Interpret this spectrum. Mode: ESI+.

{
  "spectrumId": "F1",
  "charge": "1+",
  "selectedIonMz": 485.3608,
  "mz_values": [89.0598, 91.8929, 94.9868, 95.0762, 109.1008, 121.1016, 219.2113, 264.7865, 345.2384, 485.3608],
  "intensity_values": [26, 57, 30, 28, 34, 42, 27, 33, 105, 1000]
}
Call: Composition C29H50NaO4+; not identified further. This ion alone may not settle the call. Elutes at 402 s.

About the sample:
Organism or sample type: Mus musculus
MS platform: Q Exactive
Study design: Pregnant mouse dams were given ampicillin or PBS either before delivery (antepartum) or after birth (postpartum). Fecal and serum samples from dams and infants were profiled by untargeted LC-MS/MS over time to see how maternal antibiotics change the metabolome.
Material: feces
Method: C18 positive mode DDA Q Exactive
Title: Maternal Infant Mouse Antibiotics
Tags: antibiotics, milk
